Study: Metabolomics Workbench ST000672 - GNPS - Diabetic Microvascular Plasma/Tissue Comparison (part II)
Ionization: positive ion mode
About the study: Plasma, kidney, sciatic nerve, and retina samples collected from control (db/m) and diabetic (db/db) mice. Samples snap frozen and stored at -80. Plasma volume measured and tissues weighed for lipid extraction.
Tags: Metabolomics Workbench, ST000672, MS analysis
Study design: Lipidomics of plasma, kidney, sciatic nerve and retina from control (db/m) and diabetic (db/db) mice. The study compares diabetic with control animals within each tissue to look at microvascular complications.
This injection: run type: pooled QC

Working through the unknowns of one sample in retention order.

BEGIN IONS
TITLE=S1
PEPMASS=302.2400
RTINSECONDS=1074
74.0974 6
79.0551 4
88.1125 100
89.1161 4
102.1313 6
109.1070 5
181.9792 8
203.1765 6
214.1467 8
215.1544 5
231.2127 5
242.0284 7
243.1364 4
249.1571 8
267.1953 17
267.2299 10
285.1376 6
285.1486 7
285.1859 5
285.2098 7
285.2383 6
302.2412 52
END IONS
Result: Low-mass fragments fit 88.1125 C5H14N+, 74.0974 C4H12N+. Formula: undetermined. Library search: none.

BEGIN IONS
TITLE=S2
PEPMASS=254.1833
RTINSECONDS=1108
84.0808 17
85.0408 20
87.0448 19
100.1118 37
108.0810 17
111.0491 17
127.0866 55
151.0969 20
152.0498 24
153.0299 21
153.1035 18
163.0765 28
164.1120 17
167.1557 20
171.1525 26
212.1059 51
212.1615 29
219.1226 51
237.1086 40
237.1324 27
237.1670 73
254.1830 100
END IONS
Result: Low-mass fragments fit 100.1118 C6H14N+, 87.0448 C4H7O2+, 84.0808 C5H10N+. Formula: undetermined. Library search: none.

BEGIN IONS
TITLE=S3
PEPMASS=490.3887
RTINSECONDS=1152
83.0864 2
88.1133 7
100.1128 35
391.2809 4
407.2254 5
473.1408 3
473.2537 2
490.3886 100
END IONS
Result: Low-mass fragments fit 100.1128 C6H14N+. Ranked ion formulas (unconfirmed): C30H52NO4+, score 0.40. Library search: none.
